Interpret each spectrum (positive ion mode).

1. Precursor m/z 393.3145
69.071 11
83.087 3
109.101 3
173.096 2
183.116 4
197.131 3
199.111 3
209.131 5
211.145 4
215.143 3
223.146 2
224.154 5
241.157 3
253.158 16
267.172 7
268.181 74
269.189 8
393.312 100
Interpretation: Tentative formulas, best first: C28H41O+, score 0.82. Under C28H41O+: fragment formulas: 269.189 C19H25O+, 253.158 C18H21O+, 215.143 C15H19O+, 209.131 C16H17+, 183.116 C14H15+, 109.101 C8H13+, 69.071 C5H9+. Elutes at 10.0 min.

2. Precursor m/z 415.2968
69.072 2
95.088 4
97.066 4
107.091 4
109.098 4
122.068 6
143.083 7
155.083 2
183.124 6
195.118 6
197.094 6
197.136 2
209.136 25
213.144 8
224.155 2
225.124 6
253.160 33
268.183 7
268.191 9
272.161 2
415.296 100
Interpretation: [M+Na]+ of C28H40O; best candidate, uncertain: Ergosta-4,6,8(14),22-tetraen-3-one, CC(C)C(C)C=CC(C)C1CCC2=C3C=CC4=CC(=O)CCC4(C)C3CCC21C. This ion alone may not settle the call. Estimated probability 0.62. Elutes at 10.0 min.
Fragment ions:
  97.066 = C6H9O+
  195.118 = C15H15+
  197.094 = C12H14NaO+
  225.124 = C14H18NaO+
  253.160 = C18H21O+
  268.183 = C19H24O+•
  415.296 = precursor

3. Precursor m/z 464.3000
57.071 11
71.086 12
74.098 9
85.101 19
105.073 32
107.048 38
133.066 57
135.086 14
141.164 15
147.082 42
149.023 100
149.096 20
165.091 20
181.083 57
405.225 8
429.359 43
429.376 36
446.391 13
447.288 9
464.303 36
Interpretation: Best ion formula, uncertain: C26H42NO6+. Estimated probability 0.81. Elutes at 10.0 min.
Fragment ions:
  57.071 = C4H9+
  71.086 = C5H11+
  85.101 = C6H13+
  107.048 = C7H7O+
  133.066 = C9H9O+
  141.164 = C10H21+
  147.082 = C10H11O+
  149.023 = C8H5O3+
  149.096 = C10H13O+
  165.091 = C10H13O2+
  464.303 = precursor

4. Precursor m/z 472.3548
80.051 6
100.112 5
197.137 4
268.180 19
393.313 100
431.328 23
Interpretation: Tentative formulas, best first: C26H51NO4P+, score 0.41. Low-mass fragments fit 80.051 C5H6N+. Elutes at 10.0 min.

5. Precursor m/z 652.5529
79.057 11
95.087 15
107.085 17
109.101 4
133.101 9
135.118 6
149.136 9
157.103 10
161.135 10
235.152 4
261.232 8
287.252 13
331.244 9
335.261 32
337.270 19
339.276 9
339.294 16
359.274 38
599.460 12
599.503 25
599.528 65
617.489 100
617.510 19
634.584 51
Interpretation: Best ion formula, uncertain: C39H74NO6+. Elutes at 10.0 min.

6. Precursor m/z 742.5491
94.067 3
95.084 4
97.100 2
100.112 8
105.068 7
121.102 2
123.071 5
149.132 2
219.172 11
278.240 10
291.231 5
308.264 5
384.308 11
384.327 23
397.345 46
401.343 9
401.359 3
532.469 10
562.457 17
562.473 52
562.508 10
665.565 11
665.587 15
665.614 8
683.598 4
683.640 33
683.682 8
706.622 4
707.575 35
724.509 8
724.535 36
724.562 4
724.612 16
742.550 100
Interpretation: Low-mass fragments fit 100.112 C6H14N+, 94.067 C6H8N+. Elutes at 10.1 min.

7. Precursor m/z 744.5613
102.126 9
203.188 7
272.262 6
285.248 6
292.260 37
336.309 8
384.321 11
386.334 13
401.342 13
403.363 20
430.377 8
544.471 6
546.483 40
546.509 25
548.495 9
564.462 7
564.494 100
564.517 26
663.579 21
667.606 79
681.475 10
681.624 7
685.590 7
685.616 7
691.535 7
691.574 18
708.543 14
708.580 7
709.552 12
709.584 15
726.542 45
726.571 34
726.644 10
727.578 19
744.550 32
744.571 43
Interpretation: Likely the lipid HexCer 35:2;O4 (C41H77NO10, [M+H]+). Elutes at 10.1 min.

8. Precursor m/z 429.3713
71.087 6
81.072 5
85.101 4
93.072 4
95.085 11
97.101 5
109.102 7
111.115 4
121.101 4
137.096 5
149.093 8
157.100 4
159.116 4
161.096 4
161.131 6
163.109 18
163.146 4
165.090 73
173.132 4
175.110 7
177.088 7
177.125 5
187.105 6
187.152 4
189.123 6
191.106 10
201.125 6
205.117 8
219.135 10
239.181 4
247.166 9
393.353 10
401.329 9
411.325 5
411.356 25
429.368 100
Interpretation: Mass differences fit 2 H2O to 393.353. Low-mass fragments fit 121.101 C9H13+, 109.102 C8H13+, 97.101 C7H13+, 85.101 C6H13+, 71.087 C5H11+. Elutes at 10.1 min.

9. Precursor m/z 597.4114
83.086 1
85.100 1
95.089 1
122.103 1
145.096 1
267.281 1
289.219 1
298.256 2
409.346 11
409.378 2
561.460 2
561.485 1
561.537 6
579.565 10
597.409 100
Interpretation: Best ion formula, uncertain: C35H58NaO6+. This ion alone may not settle the call. Elutes at 10.1 min.

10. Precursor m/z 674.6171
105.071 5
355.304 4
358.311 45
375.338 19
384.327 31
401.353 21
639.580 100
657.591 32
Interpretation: Best ion formula, uncertain: C42H80N3O3+. This ion alone may not settle the call. Estimated probability 0.80. Elutes at 10.1 min.
Fragment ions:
  105.071 = C8H9+
  358.311 = C24H40NO+
  375.338 = C24H43N2O+
  401.353 = C26H45N2O+
  639.580 = C42H75N2O2+ (H2O + NH3 lost)
  657.591 = C42H77N2O3+ (NH3 lost)

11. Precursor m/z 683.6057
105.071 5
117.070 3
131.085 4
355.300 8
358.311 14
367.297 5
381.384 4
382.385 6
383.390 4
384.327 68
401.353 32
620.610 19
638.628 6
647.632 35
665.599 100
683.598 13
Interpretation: Best ion formula, uncertain: C44H79N2O3+. This ion alone may not settle the call. Estimated probability 0.63. Elutes at 10.1 min.
Fragment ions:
  105.071 = C8H9+
  131.085 = C10H11+
  355.300 = C25H39O+
  358.311 = C24H40NO+
  367.297 = C21H39N2O3+
  383.390 = C25H51O2+
  384.327 = C26H42NO+
  401.353 = C26H45N2O+
  665.599 = C44H77N2O2+ (H2O lost)

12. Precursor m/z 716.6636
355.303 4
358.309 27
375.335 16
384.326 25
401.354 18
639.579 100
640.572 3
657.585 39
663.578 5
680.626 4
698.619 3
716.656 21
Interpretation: Tentative formulas, best first: C45H86N3O3+, score 0.33. Elutes at 10.1 min.

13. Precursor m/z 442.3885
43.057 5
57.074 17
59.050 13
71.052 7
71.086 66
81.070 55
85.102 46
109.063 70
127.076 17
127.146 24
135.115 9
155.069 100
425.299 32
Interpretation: Best ion formula, uncertain: C26H52NO4+. This ion alone may not settle the call. Elutes at 10.1 min.

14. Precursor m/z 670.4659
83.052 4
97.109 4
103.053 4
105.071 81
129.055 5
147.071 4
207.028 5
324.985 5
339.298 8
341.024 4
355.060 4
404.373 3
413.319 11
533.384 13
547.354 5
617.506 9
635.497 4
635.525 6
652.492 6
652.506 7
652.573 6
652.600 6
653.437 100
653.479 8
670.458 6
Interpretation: Best ion formula, uncertain: C40H64NO7+. This scan alone may not settle the call. Elutes at 10.1 min.

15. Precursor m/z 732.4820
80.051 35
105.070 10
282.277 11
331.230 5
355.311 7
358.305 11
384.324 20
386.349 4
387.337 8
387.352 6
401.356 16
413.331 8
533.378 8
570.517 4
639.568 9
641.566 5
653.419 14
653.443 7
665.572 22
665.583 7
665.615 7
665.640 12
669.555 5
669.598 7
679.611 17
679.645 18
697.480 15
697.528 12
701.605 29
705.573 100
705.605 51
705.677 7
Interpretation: Low-mass fragments fit 105.070 C8H9+, 80.051 C5H6N+. Elutes at 10.1 min.

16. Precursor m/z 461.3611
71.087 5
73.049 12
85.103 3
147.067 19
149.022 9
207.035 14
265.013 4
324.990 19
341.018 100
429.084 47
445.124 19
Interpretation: Reads as siloxane background ion. Estimated probability 0.95. Elutes at 10.1 min.

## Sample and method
Source given for the study: unidentified soil organisms
Instrument: TripleTOF 5600
Material: soil
Method: positive mode, TripleTOF 5600
Dataset: Nitrogen deposition soil samples
